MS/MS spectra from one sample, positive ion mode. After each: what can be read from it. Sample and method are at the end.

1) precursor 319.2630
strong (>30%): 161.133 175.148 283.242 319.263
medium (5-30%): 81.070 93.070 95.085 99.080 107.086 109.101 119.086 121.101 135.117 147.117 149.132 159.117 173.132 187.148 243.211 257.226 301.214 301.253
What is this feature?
[M+H]+ of C21H34O2; a weak lead is 3alpha-hydroxy-5alpha-pregnan-20-one, CC(=O)C1CCC2C3CCC4CC(O)CCC4(C)C3CCC12C or something close to it. Class: Steroids and steroid derivatives. Eluted at 6.1 min.
Structure candidates for C21H34O2 [M+H]+, most likely first: 3alpha-hydroxy-5alpha-pregnan-20-one, CC(=O)C1CCC2C3CCC4CC(O)CCC4(C)C3CCC12C (0.17); CC(=O)C1CCC2C3CCC4CC(C)(O)CCC4C3CCC12C (0.06); CC(=O)C1CCC2C3CCC4(C)CC(O)CCC4C3CCC12C (0.04); CC=C1CCC2C3CCC4CC(O)CCC4(C)C3C(O)CC12C (0.03); other (0.70)
Peak formulas, by exact mass: 319.263 C21H35O2+ precursor; 301.253 C21H33O+ (loss of H2O); 283.242 C21H31+ (loss of 2 H2O); 257.226 C19H29+ (loss of C2H6O2); 243.211 C18H27+ (loss of C3H8O2); 187.148 C14H19+ (loss of C7H16O2); 175.148 C13H19+ (loss of C8H16O2); 173.132 C13H17+ (loss of C8H18O2); 161.133 C12H17+ (loss of C9H18O2); 159.117 C12H15+ (loss of C9H20O2); 149.132 C11H17+ (loss of C10H18O2); 147.117 C11H15+ (loss of C10H20O2); 119.086 C9H11+; 109.101 C8H13+; 107.086 C8H11+; 99.080 C6H11O+; 95.085 C7H11+; 93.070 C7H9+; 81.070 C6H9+

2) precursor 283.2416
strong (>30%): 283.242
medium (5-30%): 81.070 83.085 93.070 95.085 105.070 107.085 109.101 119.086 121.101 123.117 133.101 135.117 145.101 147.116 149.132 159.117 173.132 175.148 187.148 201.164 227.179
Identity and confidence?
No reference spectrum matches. Formula: undetermined. Precursor loses C4H8 to 227.179. By mass alone: 173.132 C13H17+, 159.117 C12H15+, 149.132 C11H17+, 147.116 C11H15+, 145.101 C11H13+, 133.101 C10H13+, 123.117 C9H15+, 119.086 C9H11+, 109.101 C8H13+, 107.085 C8H11+, 105.070 C8H9+, 95.085 C7H11+, 93.070 C7H9+, 83.085 C6H11+, 81.070 C6H9+. Eluted at 6.1 min.

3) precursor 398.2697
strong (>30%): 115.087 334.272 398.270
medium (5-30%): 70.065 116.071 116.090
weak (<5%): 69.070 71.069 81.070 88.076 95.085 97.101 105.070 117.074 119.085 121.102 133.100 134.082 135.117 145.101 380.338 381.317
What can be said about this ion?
C20H41NNaO3S+; most likely C20H41NO3S as [M+Na]+. No structure assigned. This ion alone may not settle the call. Eluted at 6.3 min.
Peak formulas, by exact mass: 398.270 C20H41NNaO3S+ precursor; 334.272 C19H37NNaO2+ (loss of CH4OS); 145.101 C11H13+; 134.082 C5H12NO3+; 119.085 C9H11+; 116.071 C5H10NO2+; 105.070 C8H9+; 97.101 C7H13+; 95.085 C7H11+; 88.076 C4H10NO+; 81.070 C6H9+; 70.065 C4H8N+; 69.070 C5H9+

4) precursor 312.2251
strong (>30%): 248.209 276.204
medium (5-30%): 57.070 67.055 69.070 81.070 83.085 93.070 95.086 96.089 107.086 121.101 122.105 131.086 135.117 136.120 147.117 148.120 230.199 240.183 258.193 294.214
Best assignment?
Composition C18H31O4+; not identified further. What was isolated is the M+1 isotope of that ion. Eluted at 6.8 min.

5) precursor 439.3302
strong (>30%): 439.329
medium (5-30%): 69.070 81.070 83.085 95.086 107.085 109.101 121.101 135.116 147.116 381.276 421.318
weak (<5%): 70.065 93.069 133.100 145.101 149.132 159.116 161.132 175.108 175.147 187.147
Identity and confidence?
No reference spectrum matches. Formula: undetermined. By mass alone: 145.101 C11H13+, 109.101 C8H13+, 107.085 C8H11+, 95.086 C7H11+, 93.069 C7H9+, 83.085 C6H11+, 81.070 C6H9+, 70.065 C4H8N+, 69.070 C5H9+. Eluted at 7.2 min.

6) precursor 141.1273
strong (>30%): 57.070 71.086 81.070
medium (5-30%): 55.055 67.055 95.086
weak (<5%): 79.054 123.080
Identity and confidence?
Composition C9H17O+; not identified further. Eluted at 7.2 min.
Structure candidates for C9H18O2 [M+H-H2O]+, most likely first: Perlargonic acid, CCCCCCCCC(=O)O (0.30); other (0.70)
Peak formulas, by exact mass: 95.086 C7H11+ (loss of C2H6O); 81.070 C6H9+ (loss of C3H8O); 71.086 C5H11+ (loss of C4H6O); 67.055 C5H7+ (loss of C4H10O); 57.070 C4H9+ (loss of C5H8O); 55.055 C4H7+ (loss of C5H10O)

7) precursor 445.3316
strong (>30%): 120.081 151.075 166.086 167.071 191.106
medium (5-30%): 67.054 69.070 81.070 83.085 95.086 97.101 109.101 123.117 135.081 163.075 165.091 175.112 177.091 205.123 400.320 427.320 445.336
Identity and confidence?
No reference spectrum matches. Formula: undetermined. By mass alone: 167.071 C9H11O3+, 165.091 C10H13O2+, 151.075 C9H11O2+, 135.081 C9H11O+, 123.117 C9H15+, 120.081 C8H10N+, 109.101 C8H13+, 97.101 C7H13+, 95.086 C7H11+, 83.085 C6H11+, 81.070 C6H9+, 69.070 C5H9+, 67.054 C5H7+. Eluted at 7.3 min.

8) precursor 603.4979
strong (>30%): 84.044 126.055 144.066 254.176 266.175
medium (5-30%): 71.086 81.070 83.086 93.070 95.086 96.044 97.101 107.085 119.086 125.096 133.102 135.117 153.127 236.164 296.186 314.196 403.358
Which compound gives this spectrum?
Ion formula probably C38H67O5+. A better scan would help confirm this. Some main peaks are unassigned, so the spectrum may be mixed. Eluted at 7.4 min.

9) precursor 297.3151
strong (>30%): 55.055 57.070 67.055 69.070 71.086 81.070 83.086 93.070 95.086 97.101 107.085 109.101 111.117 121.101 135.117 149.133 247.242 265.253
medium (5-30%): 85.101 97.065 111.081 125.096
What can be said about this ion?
Ion formula probably C20H41O+. Eluted at 8.4 min.
Peak formulas, by exact mass: 111.117 C8H15+ (loss of C12H26O); 109.101 C8H13+ (loss of C12H28O); 97.101 C7H13+; 95.086 C7H11+; 85.101 C6H13+; 83.086 C6H11+; 81.070 C6H9+; 71.086 C5H11+; 69.070 C5H9+; 67.055 C5H7+; 57.070 C4H9+; 55.055 C4H7+

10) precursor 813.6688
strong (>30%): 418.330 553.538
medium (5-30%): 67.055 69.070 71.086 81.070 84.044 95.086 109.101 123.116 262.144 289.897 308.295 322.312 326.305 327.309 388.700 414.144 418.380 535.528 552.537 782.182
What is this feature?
Composition C48H90N2NaO6+; not identified further. This ion alone may not settle the call. Eluted at 8.4 min.
Peak formulas, by exact mass: 552.537 C38H68N2+•; 418.380 C28H50O2+•; 418.330 C24H45NNaO3+; 326.305 C20H40NO2+; 308.295 C20H38NO+; 262.144 C15H20NO3+; 109.101 C8H13+; 95.086 C7H11+; 84.044 C4H6NO+; 81.070 C6H9+; 71.086 C5H11+; 69.070 C5H9+; 67.055 C5H7+

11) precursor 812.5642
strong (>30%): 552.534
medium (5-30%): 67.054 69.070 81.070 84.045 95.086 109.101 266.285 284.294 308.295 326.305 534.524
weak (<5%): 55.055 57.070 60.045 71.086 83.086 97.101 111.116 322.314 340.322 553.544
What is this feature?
A weak lead: PI-Cer 35:0;O3, C41H82NO12P, [M+H]+. Eluted at 8.5 min.
Peak formulas, by exact mass: 552.534 C35H70NO3+; 534.524 C35H68NO2+; 326.305 C20H40NO2+; 308.295 C20H38NO+; 284.294 C18H38NO+; 266.285 C18H36N+; 109.101 C8H13+; 97.101 C7H13+; 95.086 C7H11+; 84.045 C4H6NO+; 83.086 C6H11+; 81.070 C6H9+; 69.070 C5H9+; 67.054 C5H7+; 60.045 C2H6NO+

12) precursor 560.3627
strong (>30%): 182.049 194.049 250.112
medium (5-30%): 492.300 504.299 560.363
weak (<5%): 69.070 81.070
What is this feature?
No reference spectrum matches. Ranked ion formulas (unconfirmed): C29H56NO5P2+, score 0.24. Precursor loses C5H8 to 492.300. Eluted at 8.5 min.

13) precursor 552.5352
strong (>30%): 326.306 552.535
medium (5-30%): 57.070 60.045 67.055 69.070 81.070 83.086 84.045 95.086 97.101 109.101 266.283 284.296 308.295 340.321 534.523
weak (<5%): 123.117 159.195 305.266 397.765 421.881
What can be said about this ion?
A weak lead: Cer 35:0;O3, C35H71NO4, [M+H-H2O]+. Eluted at 8.6 min.
Peak formulas, by exact mass: 552.535 C35H70NO3+ precursor; 534.523 C35H68NO2+ (loss of H2O); 340.321 C21H42NO2+; 326.306 C20H40NO2+; 308.295 C20H38NO+; 284.296 C18H38NO+; 123.117 C9H15+; 109.101 C8H13+; 97.101 C7H13+; 95.086 C7H11+; 84.045 C4H6NO+; 83.086 C6H11+; 81.070 C6H9+; 69.070 C5H9+; 67.055 C5H7+; 60.045 C2H6NO+; 57.070 C4H9+

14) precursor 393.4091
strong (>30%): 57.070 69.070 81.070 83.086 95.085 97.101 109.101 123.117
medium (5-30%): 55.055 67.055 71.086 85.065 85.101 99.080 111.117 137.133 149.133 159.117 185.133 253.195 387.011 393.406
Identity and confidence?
Ion formula probably C27H53O+. Eluted at 9.0 min.
Structure candidates for C27H52O [M+H]+, most likely first: CCCCCCCCCCCCCCCCCCCCCCCC=CC(C)=O (in silico) (0.08); C=CCC(=O)CCCCCCCCCCCCCCCCCCCCCCC (in silico) (0.03); other (0.89)
Peak formulas, by exact mass: 393.406 C27H53O+ precursor; 149.133 C11H17+; 137.133 C10H17+; 123.117 C9H15+; 111.117 C8H15+; 109.101 C8H13+; 99.080 C6H11O+; 97.101 C7H13+; 95.085 C7H11+; 85.101 C6H13+; 85.065 C5H9O+; 83.086 C6H11+; 81.070 C6H9+; 71.086 C5H11+; 69.070 C5H9+; 67.055 C5H7+; 57.070 C4H9+; 55.055 C4H7+

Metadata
Source given for the study: environmental samples
Mass spectrometer: Q Exactive
Method: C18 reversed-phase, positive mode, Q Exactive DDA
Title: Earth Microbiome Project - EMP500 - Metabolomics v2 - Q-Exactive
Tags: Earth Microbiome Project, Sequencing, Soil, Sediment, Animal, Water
